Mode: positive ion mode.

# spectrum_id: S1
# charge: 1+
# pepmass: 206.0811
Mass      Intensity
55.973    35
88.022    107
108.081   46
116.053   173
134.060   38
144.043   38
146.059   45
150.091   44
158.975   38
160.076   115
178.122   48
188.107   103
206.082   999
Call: Precursor loses CH2O2 to 160.076, C2H4O2 to 146.059. Best ion formula, uncertain: C11H12NO3+. Retention 156 s.

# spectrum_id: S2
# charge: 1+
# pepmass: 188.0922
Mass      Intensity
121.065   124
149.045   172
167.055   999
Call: Reads as siloxane background ion. Retention 175 s.

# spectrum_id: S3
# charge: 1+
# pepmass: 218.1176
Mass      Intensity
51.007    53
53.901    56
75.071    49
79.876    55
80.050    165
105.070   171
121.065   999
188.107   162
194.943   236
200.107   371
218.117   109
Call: Precursor loses H2O to 200.107, CH2O to 188.107. Likely formula C13H15NO2 ([M+H]+, ion C13H16NO2+). Retention 174 s.
Possible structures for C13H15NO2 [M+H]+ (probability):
- OCc1cccn1CCc1ccc(O)cc1 (in silico) (14%)
- [4-[[3-(hydroxymethyl)pyrrol-1-yl]methyl]phenyl]methanol, OCc1ccc(Cn2ccc(CO)c2)cc1 (5%)
- other (81%)

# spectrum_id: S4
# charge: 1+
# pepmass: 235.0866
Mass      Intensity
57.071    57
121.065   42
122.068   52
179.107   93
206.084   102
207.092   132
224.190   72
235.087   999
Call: Precursor loses CO to 207.092. Best ion formula, uncertain: C15H11N2O+. Retention 157 s.

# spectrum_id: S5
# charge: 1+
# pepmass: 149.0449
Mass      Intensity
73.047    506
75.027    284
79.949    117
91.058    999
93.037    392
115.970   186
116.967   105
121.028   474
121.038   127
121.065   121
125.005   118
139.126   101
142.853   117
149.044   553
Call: No annotation. Retention 150 s.

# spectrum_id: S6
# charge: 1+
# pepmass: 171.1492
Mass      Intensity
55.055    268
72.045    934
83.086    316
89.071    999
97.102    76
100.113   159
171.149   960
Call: Likely formula C9H18N2O ([M+H]+, ion C9H19N2O+). Retention 168 s.
Possible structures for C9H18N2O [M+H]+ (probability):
- 3-Cyclohexyl-1,1-dimethylurea, CN(C)C(=O)NC1CCCCC1 (28%)
- other (72%)

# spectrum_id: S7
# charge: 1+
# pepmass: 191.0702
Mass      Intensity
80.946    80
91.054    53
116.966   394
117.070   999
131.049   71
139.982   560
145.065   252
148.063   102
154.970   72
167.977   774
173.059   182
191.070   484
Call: Precursor loses H2O to 173.059, CH2O2 to 145.065, C2H2O3 to 117.070. The ion is C11H11O3+. This scan alone may not settle the call. Retention 147 s.

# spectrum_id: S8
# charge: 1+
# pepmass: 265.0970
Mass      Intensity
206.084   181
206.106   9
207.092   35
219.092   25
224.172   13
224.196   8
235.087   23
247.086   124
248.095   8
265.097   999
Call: Precursor loses H2O to 247.086, CH2O to 235.087, CH2O2 to 219.092. [M+H]+ of C16H12N2O2, probably Perlolyrine, OCc1ccc(-c2nccc3c2[nH]c2ccccc23)o1. Retention 140 s.
Possible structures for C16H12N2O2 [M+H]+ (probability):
- Perlolyrine, OCc1ccc(-c2nccc3c2[nH]c2ccccc23)o1 (73%)
- other (27%)

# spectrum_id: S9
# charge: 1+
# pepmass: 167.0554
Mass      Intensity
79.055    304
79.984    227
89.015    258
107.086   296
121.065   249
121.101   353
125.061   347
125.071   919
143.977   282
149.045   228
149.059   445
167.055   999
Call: Precursor loses H2O to 149.045. Best ion formula, uncertain: C5H11O6+. May be an in-source fragment. Retention 130 s.

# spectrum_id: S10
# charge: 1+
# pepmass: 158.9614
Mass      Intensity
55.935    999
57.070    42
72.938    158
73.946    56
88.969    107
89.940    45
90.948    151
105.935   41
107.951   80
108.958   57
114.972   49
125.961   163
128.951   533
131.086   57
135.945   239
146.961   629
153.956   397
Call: Reads as inorganic or metal-containing ion. Retention 163 s.

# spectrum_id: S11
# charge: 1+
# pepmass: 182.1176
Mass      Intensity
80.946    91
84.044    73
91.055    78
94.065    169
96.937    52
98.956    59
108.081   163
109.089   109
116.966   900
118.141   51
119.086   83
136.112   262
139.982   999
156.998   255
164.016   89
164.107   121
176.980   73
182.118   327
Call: Precursor loses H2O to 164.107, CH2O2 to 136.112. The ion is C10H16NO2+. Much of the strong signal is not assigned to this ion. Retention 144 s.

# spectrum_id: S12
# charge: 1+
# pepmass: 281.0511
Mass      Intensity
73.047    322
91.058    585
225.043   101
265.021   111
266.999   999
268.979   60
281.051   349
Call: Reads as siloxane background ion. Retention 161 s.

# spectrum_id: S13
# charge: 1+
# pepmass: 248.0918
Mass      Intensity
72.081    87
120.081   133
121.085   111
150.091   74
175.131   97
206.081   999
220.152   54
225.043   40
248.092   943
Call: Precursor loses C2H2O to 206.081. Best ion formula, uncertain: C13H14NO4+. Retention 166 s.

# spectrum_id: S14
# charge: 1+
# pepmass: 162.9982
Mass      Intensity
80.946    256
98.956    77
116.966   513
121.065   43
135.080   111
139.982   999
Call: Reads as inorganic or metal-containing ion. Retention 172 s.

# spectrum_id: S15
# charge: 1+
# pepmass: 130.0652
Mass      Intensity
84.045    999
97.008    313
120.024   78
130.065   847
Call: Best ion formula, uncertain: C9H8N+. Much of the strong signal is not assigned to this ion. Retention 158 s.

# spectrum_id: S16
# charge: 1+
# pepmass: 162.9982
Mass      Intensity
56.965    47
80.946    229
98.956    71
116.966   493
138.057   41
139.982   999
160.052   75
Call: Reads as inorganic or metal-containing ion. Retention 137 s.

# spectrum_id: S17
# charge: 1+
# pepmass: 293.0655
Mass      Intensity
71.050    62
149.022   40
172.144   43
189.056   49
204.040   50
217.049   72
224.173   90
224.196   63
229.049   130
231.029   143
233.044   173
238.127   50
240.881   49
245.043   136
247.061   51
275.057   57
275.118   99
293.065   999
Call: Precursor loses CH2O2 to 247.061, CH2O2 + H2O to 229.049. The ion is C14H13O7+. This scan alone may not settle the call. Retention 148 s.

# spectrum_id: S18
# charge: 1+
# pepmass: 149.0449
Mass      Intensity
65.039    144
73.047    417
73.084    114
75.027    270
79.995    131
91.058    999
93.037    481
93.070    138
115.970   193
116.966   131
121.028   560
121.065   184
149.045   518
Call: Unassigned. Retention 171 s.

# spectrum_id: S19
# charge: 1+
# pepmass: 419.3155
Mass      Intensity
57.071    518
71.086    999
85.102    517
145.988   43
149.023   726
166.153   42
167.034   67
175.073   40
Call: Likely formula C26H42O4 ([M+H]+, ion C26H43O4+). Retention 158 s.
Possible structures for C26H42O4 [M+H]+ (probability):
- Diisononyl phthalate, CC(C)CCCCCCOC(=O)c1ccccc1C(=O)OCCCCCCC(C)C (30%)
- Bis(3,5,5-trimethylhexyl) phthalate, CC(CCOC(=O)c1ccccc1C(=O)OCCC(C)CC(C)(C)C)CC(C)(C)C (5%)
- bis(2,4-dimethylheptyl) benzene-1,2-dicarboxylate, CCCC(C)CC(C)COC(=O)c1ccccc1C(=O)OCC(C)CC(C)CCC (3%)
- other (62%)

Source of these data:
Listed for the study as a whole: Botrytis cinerea, Bacillus subtilis
Instrument: Q Exactive HF
Method: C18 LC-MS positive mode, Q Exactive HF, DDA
Title: Botrytis-Bacillus - Interaction
Accession: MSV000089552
